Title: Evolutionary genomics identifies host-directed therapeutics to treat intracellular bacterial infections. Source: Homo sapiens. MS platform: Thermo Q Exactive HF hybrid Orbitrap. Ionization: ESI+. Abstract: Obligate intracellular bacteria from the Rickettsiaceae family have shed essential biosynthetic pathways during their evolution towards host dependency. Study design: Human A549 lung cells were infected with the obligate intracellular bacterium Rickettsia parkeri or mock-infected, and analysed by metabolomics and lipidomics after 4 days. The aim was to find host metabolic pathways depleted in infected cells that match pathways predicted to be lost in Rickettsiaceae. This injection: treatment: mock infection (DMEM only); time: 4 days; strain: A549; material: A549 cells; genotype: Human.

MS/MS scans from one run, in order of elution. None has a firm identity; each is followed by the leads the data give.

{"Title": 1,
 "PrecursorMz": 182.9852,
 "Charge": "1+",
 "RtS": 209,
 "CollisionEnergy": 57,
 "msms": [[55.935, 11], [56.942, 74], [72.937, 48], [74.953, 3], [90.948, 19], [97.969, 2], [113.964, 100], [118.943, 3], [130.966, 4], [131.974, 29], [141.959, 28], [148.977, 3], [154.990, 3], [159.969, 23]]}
Reads as inorganic or metal-containing ion. (p = 0.80)

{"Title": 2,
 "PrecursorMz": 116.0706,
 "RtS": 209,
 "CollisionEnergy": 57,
 "msms": [[60.045, 13, "C2H6NO+ (C3H4O lost)"], [70.065, 54, "C4H8N+ (CH2O2 lost)"], [72.044, 28, "C3H6NO+ (C2H4O lost)"], [72.056, 7], [74.096, 21], [88.076, 7, "C4H10NO+ (CO lost)"], [98.071, 5], [116.071, 100, "precursor"]]}
[M+H]+ of C5H9NO2; a weak lead is Proline, O=C(O)C1CCCN1 or something close to it. (p = 0.54).
Chance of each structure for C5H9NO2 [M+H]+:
  Proline, O=C(O)C1CCCN1 (0.37)
  none of these (0.63)

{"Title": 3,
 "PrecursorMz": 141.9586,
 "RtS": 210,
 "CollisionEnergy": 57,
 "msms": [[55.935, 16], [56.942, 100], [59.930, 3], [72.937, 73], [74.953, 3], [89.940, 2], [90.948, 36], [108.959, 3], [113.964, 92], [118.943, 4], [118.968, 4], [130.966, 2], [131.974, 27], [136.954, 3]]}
Reads as inorganic or metal-containing ion. (p = 0.80)

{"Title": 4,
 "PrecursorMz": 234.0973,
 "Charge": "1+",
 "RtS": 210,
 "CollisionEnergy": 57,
 "msms": [[58.995, 5], [73.028, 100, "C3H5O2+ (C6H11NO4 lost)"], [84.045, 8, "C4H6NO+ (C5H10O5 lost)"], [85.011, 3], [85.048, 8], [115.041, 3], [130.032, 4], [131.035, 6], [151.977, 4], [170.065, 6], [188.092, 36, "C8H14NO4+ (CH2O2 lost)"], [206.067, 6], [216.051, 5], [234.097, 37, "precursor"]]}
Ion C9H16NO6+, likely [M+H]+ of C9H15NO6; structure open. Likely class: Carboxylic acids and derivatives. (p = 0.77).
Chance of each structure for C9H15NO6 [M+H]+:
  2-[bis(2-formyloxyethyl)amino]ethyl formate, O=COCCN(CCOC=O)CCOC=O (0.13)
  3-[bis(2-carboxyethyl)amino]propanoic acid, O=C(O)CCN(CCC(=O)O)CCC(=O)O (0.05)
  none of these (0.82)

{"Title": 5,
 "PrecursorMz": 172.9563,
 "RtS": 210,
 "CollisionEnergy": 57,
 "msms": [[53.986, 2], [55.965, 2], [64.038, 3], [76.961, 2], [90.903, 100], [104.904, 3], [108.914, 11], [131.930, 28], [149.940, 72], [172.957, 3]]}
Reads as inorganic or metal-containing ion. (p = 0.80)

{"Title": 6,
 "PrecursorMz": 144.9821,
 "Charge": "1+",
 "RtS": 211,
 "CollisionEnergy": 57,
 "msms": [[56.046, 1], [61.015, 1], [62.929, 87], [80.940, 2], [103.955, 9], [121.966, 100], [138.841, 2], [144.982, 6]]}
Reads as inorganic or metal-containing ion. (p = 0.80)

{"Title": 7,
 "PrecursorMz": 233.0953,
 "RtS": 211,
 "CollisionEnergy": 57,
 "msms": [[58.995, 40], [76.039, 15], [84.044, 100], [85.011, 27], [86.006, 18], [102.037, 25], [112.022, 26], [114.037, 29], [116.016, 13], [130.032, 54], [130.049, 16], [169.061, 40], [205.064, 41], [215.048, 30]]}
Losses from the precursor: C2H4 to 205.064. Small ions: 84.044 C4H6NO+, 76.039 C2H6NO2+. The spectrum may be mixed.

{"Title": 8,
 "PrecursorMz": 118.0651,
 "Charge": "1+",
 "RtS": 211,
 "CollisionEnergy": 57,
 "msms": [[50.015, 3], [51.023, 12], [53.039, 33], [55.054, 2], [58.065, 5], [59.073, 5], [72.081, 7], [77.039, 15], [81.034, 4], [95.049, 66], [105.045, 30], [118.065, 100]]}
Ion formula C8H8N+; adduct and structure open.
